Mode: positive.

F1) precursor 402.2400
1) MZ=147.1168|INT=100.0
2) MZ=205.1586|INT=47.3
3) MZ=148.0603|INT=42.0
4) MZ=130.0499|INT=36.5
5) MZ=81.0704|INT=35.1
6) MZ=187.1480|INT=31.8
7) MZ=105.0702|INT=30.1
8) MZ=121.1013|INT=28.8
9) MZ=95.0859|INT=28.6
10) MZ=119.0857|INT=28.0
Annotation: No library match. Ranked ion formulas (unconfirmed): C20H37NO5P+, score 0.13. Low-mass fragments fit 147.1168 C11H15+, 130.0499 C5H8NO3+, 121.1013 C9H13+, 119.0857 C9H11+, 105.0702 C8H9+, 95.0859 C7H11+, 81.0704 C6H9+. Eluted at 4.7 min.

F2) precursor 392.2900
1) MZ=392.2912|INT=100.0 "C22H38N3O3+ precursor"
2) MZ=149.0233|INT=13.9 "C8H5O3+"
3) MZ=121.1013|INT=9.2 "C9H13+"
4) MZ=95.0860|INT=8.9 "C7H11+"
5) MZ=107.0858|INT=6.7 "C8H11+"
6) MZ=93.0703|INT=6.7 "C7H9+"
7) MZ=374.2848|INT=6.7
8) MZ=81.0704|INT=6.3 "C6H9+"
9) MZ=375.3037|INT=5.3
10) MZ=220.2059|INT=5.2 "C15H26N+ loss of C7H12N2O3"
Annotation: Best ion formula, uncertain: C22H38N3O3+. Confidence 0.59. Eluted at 4.7 min.

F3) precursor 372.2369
1) MZ=148.0603|INT=100.0 "C5H10NO4+"
2) MZ=95.0860|INT=79.7 "C7H11+"
3) MZ=130.0499|INT=68.3 "C5H8NO3+"
4) MZ=109.1015|INT=56.0 "C8H13+"
5) MZ=102.0553|INT=47.9 "C4H8NO2+"
6) MZ=81.0704|INT=43.8 "C6H9+"
7) MZ=84.0449|INT=41.9 "C4H6NO+"
8) MZ=372.2375|INT=26.7 "C19H34NO6+ precursor"
9) MZ=183.1742|INT=25.7 "C12H23O+ loss of C7H11NO5"
10) MZ=185.2094|INT=25.1
Annotation: Ion C19H34NO6+, likely [M+H]+ of C19H33NO6; structure open. Likely class: Carboxylic acids and derivatives. Confidence 0.84. Eluted at 4.7 min.

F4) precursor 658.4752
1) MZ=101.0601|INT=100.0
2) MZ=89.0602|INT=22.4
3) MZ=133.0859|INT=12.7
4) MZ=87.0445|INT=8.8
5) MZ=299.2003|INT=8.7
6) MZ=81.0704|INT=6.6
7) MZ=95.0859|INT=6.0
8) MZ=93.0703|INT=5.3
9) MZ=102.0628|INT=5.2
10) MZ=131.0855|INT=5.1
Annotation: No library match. No formula scored well. Low-mass fragments fit 131.0855 C10H11+, 95.0859 C7H11+, 93.0703 C7H9+, 89.0602 C4H9O2+, 87.0445 C4H7O2+, 81.0704 C6H9+. Eluted at 5.1 min.

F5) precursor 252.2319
1) MZ=95.0859|INT=100.0 "C7H11+ loss of C9H19NO"
2) MZ=81.0704|INT=86.4 "C6H9+ loss of C10H21NO"
3) MZ=217.1949|INT=78.7 "C16H25+ loss of H2O + NH3"
4) MZ=109.1014|INT=56.9 "C8H13+ loss of C8H17NO"
5) MZ=252.2317|INT=55.8 "C16H30NO+ precursor"
6) MZ=235.2053|INT=55.5 "C16H27O+ loss of NH3"
7) MZ=83.0860|INT=37.5 "C6H11+ loss of C10H19NO"
8) MZ=133.1012|INT=36.4
9) MZ=123.1169|INT=31.5 "C9H15+ loss of C7H15NO"
10) MZ=121.1013|INT=30.6 "C9H13+ loss of C7H17NO"
Annotation: A weak lead: FA 16:2 amide, C16H29NO, [M+H]+. Confidence 0.53. Eluted at 4.6 min.

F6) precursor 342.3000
1) MZ=156.1746|INT=100.0 "C10H22N+ loss of C10H18O3"
2) MZ=342.3022|INT=16.6 "C20H40NO3+ precursor"
3) MZ=157.1780|INT=12.9
4) MZ=81.0704|INT=10.9 "C6H9+"
5) MZ=95.0859|INT=9.8 "C7H11+"
6) MZ=121.1013|INT=7.9 "C9H13+"
7) MZ=93.0703|INT=6.8 "C7H9+"
8) MZ=109.1014|INT=5.6 "C8H13+"
9) MZ=163.1116|INT=5.6 "C11H15O+ loss of C9H25NO2"
10) MZ=100.1125|INT=5.4
Annotation: Best ion formula, uncertain: C20H40NO3+. The call may need more than this one scan. Confidence 0.62. Eluted at 4.1 min.

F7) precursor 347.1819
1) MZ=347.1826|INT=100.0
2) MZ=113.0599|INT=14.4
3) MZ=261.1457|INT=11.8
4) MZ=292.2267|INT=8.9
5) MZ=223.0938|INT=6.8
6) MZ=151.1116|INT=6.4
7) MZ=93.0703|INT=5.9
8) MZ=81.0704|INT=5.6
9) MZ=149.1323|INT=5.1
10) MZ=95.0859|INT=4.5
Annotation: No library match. No formula scored well. Low-mass fragments fit 149.1323 C11H17+, 95.0859 C7H11+, 93.0703 C7H9+, 81.0704 C6H9+. Eluted at 4.3 min.

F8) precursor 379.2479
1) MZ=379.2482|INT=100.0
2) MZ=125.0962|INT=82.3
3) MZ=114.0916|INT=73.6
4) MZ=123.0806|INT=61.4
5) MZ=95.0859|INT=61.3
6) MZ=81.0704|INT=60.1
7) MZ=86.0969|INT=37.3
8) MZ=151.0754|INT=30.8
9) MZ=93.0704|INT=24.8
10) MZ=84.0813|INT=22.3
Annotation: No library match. Ranked ion formulas (unconfirmed): C23H31N4O+, score 0.08. Low-mass fragments fit 95.0859 C7H11+, 93.0704 C7H9+, 86.0969 C5H12N+, 84.0813 C5H10N+, 81.0704 C6H9+. Eluted at 4.8 min.

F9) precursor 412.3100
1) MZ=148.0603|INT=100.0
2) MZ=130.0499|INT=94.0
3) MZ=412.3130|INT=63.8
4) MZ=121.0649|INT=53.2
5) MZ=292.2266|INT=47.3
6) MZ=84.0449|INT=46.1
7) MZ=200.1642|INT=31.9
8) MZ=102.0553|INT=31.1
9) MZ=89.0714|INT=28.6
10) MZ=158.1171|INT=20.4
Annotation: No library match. No formula scored well. Low-mass fragments fit 130.0499 C5H8NO3+, 102.0553 C4H8NO2+, 89.0714 C3H9N2O+, 84.0449 C4H6NO+. Eluted at 4.1 min.

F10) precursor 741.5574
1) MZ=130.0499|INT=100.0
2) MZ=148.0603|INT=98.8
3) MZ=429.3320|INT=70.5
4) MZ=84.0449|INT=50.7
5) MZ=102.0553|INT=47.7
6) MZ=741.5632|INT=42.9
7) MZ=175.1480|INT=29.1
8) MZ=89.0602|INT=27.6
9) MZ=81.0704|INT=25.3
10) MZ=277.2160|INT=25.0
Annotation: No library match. No formula scored well. Low-mass fragments fit 130.0499 C5H8NO3+, 102.0553 C4H8NO2+, 89.0602 C4H9O2+, 84.0449 C4H6NO+, 81.0704 C6H9+. Eluted at 4.9 min.

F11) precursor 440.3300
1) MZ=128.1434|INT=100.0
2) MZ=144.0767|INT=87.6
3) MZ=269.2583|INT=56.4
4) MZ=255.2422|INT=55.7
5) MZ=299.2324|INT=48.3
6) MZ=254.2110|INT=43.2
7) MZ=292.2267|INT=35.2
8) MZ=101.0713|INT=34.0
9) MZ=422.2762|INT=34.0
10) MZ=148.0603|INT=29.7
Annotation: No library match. No formula scored well. Low-mass fragments fit 144.0767 C5H10N3O2+, 128.1434 C8H18N+, 101.0713 C4H9N2O+. Eluted at 4.2 min.

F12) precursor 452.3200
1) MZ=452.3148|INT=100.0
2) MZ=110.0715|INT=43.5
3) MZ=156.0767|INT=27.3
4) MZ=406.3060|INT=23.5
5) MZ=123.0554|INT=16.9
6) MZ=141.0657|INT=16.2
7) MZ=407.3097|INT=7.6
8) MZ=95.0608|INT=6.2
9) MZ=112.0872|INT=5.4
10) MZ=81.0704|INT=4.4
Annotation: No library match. No formula scored well. Low-mass fragments fit 156.0767 C6H10N3O2+, 141.0657 C6H9N2O2+, 95.0608 C5H7N2+, 81.0704 C6H9+. Eluted at 3.9 min.

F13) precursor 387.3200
1) MZ=106.0502|INT=100.0 "C3H8NO3+"
2) MZ=387.3218|INT=48.6 "C21H43N2O4+ precursor"
3) MZ=214.1799|INT=13.0 "C12H24NO2+ loss of C9H19NO2"
4) MZ=232.1541|INT=11.9 "C11H22NO4+ loss of C10H21N"
5) MZ=88.0398|INT=10.9 "C3H6NO2+"
6) MZ=244.1539|INT=9.9 "C12H22NO4+ loss of C9H21N"
7) MZ=95.0859|INT=9.5 "C7H11+"
8) MZ=370.2938|INT=8.2 "C21H40NO4+ loss of NH3"
9) MZ=81.0704|INT=7.3 "C6H9+"
10) MZ=200.2007|INT=7.1 "C12H26NO+ loss of C9H17NO3"
Annotation: Best ion formula, uncertain: C21H43N2O4+. Confidence 0.77. Eluted at 4.0 min.

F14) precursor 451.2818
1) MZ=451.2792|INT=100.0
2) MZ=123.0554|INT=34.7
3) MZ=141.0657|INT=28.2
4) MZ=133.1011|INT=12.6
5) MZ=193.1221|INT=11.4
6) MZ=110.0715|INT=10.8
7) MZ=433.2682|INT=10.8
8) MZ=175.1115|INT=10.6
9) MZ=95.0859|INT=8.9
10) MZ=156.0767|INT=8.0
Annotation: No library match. Ranked ion formulas (unconfirmed): C25H35N6O2+, score 0.21; C24H39N2O6+, score 0.12. Low-mass fragments fit 156.0767 C6H10N3O2+, 141.0657 C6H9N2O2+, 95.0859 C7H11+. Eluted at 3.9 min.

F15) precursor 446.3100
1) MZ=446.3123|INT=100.0 "C23H44NO7+ precursor"
2) MZ=150.0774|INT=85.6 "C5H12NO4+"
3) MZ=152.0566|INT=29.2 "C4H10NO5+"
4) MZ=133.1012|INT=13.2
5) MZ=133.0648|INT=10.4 "C9H9O+"
6) MZ=191.1429|INT=9.0 "C13H19O+"
7) MZ=251.1641|INT=8.4
8) MZ=119.0857|INT=7.8 "C9H11+"
9) MZ=105.0702|INT=7.7 "C8H9+"
10) MZ=148.0604|INT=7.3 "C5H10NO4+"
Annotation: Best ion formula, uncertain: C23H44NO7+. This scan alone may not settle the call. Confidence 0.67. Eluted at 4.4 min.
Ranked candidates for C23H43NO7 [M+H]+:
CCCCCCCCC(O)C(O)CCCCCCCC(=O)NC(CCC(=O)O)C(=O)O (in silico), p=0.04
O=C(O)CCC(NC(=O)CC(O)CCCCCCCCCCCCCCCO)C(=O)O (in silico), p=0.03
CCCCCC(OC(=O)CCC(N)C(=O)O)C(O)CCCCCCCCCCC(=O)O, p=0.03
other, p=0.90

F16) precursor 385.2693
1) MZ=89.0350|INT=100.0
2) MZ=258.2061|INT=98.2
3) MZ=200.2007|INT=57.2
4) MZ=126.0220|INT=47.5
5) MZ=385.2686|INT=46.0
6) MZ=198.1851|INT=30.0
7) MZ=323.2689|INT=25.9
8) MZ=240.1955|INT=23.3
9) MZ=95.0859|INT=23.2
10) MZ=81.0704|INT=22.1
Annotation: Best ion formula, uncertain: C23H38NaO3+. The call may need more than this one scan. Eluted at 4.3 min.

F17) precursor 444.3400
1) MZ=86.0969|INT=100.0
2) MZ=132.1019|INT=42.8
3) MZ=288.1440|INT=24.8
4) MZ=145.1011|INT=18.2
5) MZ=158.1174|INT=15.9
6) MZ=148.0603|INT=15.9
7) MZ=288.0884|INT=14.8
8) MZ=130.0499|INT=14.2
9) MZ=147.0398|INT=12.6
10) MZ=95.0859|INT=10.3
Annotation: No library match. No formula scored well. Low-mass fragments fit 145.1011 C11H13+, 130.0499 C5H8NO3+, 95.0859 C7H11+, 86.0969 C5H12N+. Eluted at 4.1 min.

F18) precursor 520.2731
1) MZ=145.1011|INT=100.0 "C11H13+"
2) MZ=203.1429|INT=94.8 "C14H19O+"
3) MZ=95.0496|INT=55.3 "C6H7O+"
4) MZ=185.1324|INT=25.1 "C14H17+"
5) MZ=161.1323|INT=22.0 "C12H17+"
6) MZ=263.1638|INT=19.7 "C16H23O3+"
7) MZ=119.0857|INT=17.3 "C9H11+"
8) MZ=204.1464|INT=16.7
9) MZ=323.1849|INT=15.9 "C18H27O5+ loss of C6H15NO6"
10) MZ=143.0856|INT=15.5 "C11H11+"
Annotation: Ion C24H42NO11+, likely [M+NH4]+ of C24H38O11; structure open. This scan alone may not settle the call. Confidence 0.83. Eluted at 4.5 min.

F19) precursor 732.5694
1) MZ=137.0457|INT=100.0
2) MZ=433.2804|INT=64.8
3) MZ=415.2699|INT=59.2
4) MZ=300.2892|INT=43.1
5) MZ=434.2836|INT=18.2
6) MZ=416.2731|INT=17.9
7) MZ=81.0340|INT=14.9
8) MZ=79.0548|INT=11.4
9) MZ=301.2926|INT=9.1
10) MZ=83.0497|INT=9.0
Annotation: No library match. No formula scored well. Low-mass fragments fit 83.0497 C5H7O+, 81.0340 C5H5O+, 79.0548 C6H7+. Eluted at 4.6 min.

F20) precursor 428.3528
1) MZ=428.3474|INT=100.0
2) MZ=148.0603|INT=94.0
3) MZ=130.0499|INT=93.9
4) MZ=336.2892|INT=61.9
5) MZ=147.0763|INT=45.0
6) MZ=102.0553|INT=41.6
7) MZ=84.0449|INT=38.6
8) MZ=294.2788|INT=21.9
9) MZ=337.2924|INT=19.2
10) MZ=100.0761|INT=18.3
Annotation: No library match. No formula scored well. Low-mass fragments fit 147.0763 C5H11N2O3+, 130.0499 C5H8NO3+, 102.0553 C4H8NO2+, 100.0761 C5H10NO+, 84.0449 C4H6NO+. Eluted at 4.0 min.

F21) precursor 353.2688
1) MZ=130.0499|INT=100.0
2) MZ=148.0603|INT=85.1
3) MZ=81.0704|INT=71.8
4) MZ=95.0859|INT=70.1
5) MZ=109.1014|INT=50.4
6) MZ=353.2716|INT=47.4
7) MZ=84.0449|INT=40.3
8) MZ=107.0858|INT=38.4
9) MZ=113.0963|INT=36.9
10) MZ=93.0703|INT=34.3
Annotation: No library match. No formula scored well. Low-mass fragments fit 130.0499 C5H8NO3+, 109.1014 C8H13+, 107.0858 C8H11+, 95.0859 C7H11+, 93.0703 C7H9+, 84.0449 C4H6NO+, 81.0704 C6H9+. Eluted at 4.2 min.

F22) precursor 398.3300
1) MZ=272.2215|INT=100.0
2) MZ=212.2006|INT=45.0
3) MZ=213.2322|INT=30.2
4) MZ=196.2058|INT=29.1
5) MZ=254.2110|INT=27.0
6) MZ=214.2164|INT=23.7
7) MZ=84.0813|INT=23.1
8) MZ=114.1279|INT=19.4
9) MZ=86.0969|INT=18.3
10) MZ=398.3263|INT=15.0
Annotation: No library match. No formula scored well. Low-mass fragments fit 114.1279 C7H16N+, 86.0969 C5H12N+, 84.0813 C5H10N+. Eluted at 4.5 min.

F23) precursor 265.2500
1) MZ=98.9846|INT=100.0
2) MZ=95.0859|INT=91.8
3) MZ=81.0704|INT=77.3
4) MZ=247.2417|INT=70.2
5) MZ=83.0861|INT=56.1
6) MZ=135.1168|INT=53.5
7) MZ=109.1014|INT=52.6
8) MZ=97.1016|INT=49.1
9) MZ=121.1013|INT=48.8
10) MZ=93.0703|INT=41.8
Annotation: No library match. Ranked ion formulas (unconfirmed): C16H34NaO+, score 0.17. Eluted at 4.6 min.

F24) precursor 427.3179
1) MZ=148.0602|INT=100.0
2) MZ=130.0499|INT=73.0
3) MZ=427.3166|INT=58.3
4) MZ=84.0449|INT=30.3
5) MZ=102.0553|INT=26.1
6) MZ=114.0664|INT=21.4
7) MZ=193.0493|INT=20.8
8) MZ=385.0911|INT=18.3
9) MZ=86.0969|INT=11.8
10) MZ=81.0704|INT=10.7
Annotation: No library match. No formula scored well. Low-mass fragments fit 130.0499 C5H8NO3+, 102.0553 C4H8NO2+, 86.0969 C5H12N+, 84.0449 C4H6NO+, 81.0704 C6H9+. Eluted at 3.9 min.

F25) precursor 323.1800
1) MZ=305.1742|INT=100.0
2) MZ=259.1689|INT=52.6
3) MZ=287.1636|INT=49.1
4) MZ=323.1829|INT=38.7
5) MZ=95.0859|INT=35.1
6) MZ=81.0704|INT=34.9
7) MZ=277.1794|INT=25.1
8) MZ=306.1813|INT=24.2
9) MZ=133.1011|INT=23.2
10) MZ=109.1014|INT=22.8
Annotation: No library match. No formula scored well. Low-mass fragments fit 109.1014 C8H13+, 95.0859 C7H11+, 81.0704 C6H9+. Eluted at 3.9 min.

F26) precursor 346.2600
1) MZ=151.1116|INT=100.0 "C10H15O+ loss of C8H21NO4"
2) MZ=211.1326|INT=49.8
3) MZ=93.0703|INT=42.1 "C7H9+"
4) MZ=87.0445|INT=30.8 "C4H7O2+"
5) MZ=109.1014|INT=24.6 "C8H13+"
6) MZ=113.0963|INT=24.0 "C7H13O+"
7) MZ=133.1012|INT=21.9
8) MZ=81.0704|INT=20.1 "C6H9+"
9) MZ=107.0858|INT=18.2 "C8H11+"
10) MZ=196.1330|INT=14.9
Annotation: Best ion formula, uncertain: C18H36NO5+. This scan alone may not settle the call. Confidence 0.77. Eluted at 3.9 min.

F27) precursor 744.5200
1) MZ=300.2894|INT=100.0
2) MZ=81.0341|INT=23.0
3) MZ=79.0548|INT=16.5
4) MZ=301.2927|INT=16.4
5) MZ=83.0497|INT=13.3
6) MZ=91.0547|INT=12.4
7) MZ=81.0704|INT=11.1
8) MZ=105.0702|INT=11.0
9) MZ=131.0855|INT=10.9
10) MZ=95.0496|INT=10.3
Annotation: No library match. Ranked ion formulas (unconfirmed): C47H70NO6+, score 0.10. Low-mass fragments fit 131.0855 C10H11+, 105.0702 C8H9+, 95.0496 C6H7O+, 91.0547 C7H7+, 83.0497 C5H7O+, 81.0704 C6H9+, 81.0341 C5H5O+, 79.0548 C6H7+. Eluted at 4.6 min.

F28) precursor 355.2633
1) MZ=170.1902|INT=100.0
2) MZ=355.2630|INT=65.3 "C24H35O2+ precursor"
3) MZ=95.0859|INT=14.5 "C7H11+"
4) MZ=159.1167|INT=13.5 "C12H15+ loss of C12H20O2"
5) MZ=81.0704|INT=13.2 "C6H9+"
6) MZ=107.0858|INT=13.1 "C8H11+"
7) MZ=119.0856|INT=12.9 "C9H11+"
8) MZ=177.1272|INT=12.2 "C12H17O+ loss of C12H18O"
9) MZ=133.1012|INT=11.4
10) MZ=121.1013|INT=10.8 "C9H13+"
Annotation: Best ion formula, uncertain: C24H35O2+. Confidence 0.86. Eluted at 4.3 min.

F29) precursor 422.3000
1) MZ=422.3006|INT=100.0 "C23H40N3O4+ precursor"
2) MZ=286.0261|INT=40.8
3) MZ=112.0872|INT=32.5 "C5H10N3+"
4) MZ=127.0503|INT=27.7 "C5H7N2O2+"
5) MZ=95.0608|INT=24.7 "C5H7N2+"
6) MZ=288.0232|INT=15.1
7) MZ=113.0711|INT=12.0 "C5H9N2O+"
8) MZ=318.0525|INT=10.5
9) MZ=405.2747|INT=9.3 "C23H37N2O4+ loss of NH3"
10) MZ=81.0453|INT=8.9 "C4H5N2+"
Annotation: The ion is C23H40N3O4+. Confidence 0.98. Eluted at 4.2 min.

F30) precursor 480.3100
1) MZ=308.2943|INT=100.0 "C20H38NO+ loss of C3H9O6P"
2) MZ=199.1691|INT=28.3 "C12H23O2+"
3) MZ=309.2976|INT=28.1
4) MZ=89.0602|INT=2.6
5) MZ=200.1725|INT=2.2
6) MZ=95.0859|INT=2.0
Annotation: Ion C23H47NO7P+, likely [M+H]+ of C23H46NO7P; structure open. Likely class: Glycerophospholipids. Confidence 0.88. Eluted at 5.0 min.
Ranked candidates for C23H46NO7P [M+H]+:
GP-NAE 18:1, CCCCCCCCC=CCCCCCCCC(=O)NCCOP(=O)(O)OCC(O)CO, p=0.49
CCCCCCCCC=CCCCCCCCC(=O)C(CN)OP(=O)(O)OCC(O)CO, p=0.03
other, p=0.48

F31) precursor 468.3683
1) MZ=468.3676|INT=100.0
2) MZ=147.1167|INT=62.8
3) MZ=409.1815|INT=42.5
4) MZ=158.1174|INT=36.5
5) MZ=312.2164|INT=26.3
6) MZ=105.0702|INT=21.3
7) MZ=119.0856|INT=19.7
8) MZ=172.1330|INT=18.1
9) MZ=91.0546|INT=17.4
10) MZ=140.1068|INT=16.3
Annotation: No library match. No formula scored well. Low-mass fragments fit 147.1167 C11H15+, 119.0856 C9H11+, 105.0702 C8H9+, 91.0546 C7H7+. Eluted at 4.6 min.

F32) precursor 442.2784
1) MZ=84.0449|INT=100.0 "C4H6NO+"
2) MZ=130.0499|INT=78.4 "C5H8NO3+"
3) MZ=102.0553|INT=74.9 "C4H8NO2+"
4) MZ=148.0603|INT=52.6 "C5H10NO4+"
5) MZ=277.2150|INT=31.4 "C18H29O2+ loss of C5H11NO5"
6) MZ=89.0602|INT=27.6 "C4H9O2+"
7) MZ=121.1013|INT=20.2 "C9H13+"
8) MZ=225.0062|INT=16.8
9) MZ=135.1168|INT=15.6 "C10H15+"
10) MZ=143.0338|INT=14.4 "C6H7O4+"
Annotation: Ion C23H40NO7+, likely [M+H]+ of C23H39NO7; structure open. Likely class: Carboxylic acids and derivatives. Confidence 0.72. Eluted at 4.7 min.

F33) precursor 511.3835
1) MZ=89.0602|INT=100.0 "C4H9O2+"
2) MZ=133.0859|INT=55.0
3) MZ=85.1017|INT=17.7 "C6H13+"
4) MZ=177.1120|INT=13.1 "C8H17O4+"
5) MZ=87.0445|INT=7.6 "C4H7O2+"
6) MZ=90.0635|INT=5.3
7) MZ=134.0892|INT=3.8
8) MZ=121.0649|INT=2.9
9) MZ=117.0912|INT=2.8
10) MZ=371.2272|INT=2.4
Annotation: Best ion formula, uncertain: C26H55O9+. Confidence 0.64. Eluted at 5.2 min.
Ranked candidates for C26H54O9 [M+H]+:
CCCCCCCCCCOCCOCCOCCOCCOCCOCCOCCOCCO, p=0.32
CC(C)CCCCCCCOCCOCCOCCOCCOCCOCCOCCOCCO, p=0.03
other, p=0.65

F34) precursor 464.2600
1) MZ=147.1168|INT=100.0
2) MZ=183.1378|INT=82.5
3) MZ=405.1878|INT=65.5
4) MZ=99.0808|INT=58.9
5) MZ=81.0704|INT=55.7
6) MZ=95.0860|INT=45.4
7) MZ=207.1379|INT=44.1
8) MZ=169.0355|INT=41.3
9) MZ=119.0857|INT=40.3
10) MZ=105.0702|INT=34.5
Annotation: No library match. No formula scored well. Neutral losses: C3H9N to 405.1878. Low-mass fragments fit 147.1168 C11H15+, 119.0857 C9H11+, 105.0702 C8H9+, 95.0860 C7H11+, 81.0704 C6H9+. Eluted at 4.3 min.

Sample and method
Species: Homo sapiens
Mass spectrometer: Q Exactive
Preparation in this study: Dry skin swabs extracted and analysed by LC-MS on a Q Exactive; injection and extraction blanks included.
Clinical group: post rupture
Material: skin swab, left hip (dry swab)
Time: 12 days since placement
Project: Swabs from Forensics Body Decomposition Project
Keywords: Corpse, Swab, Decomposition
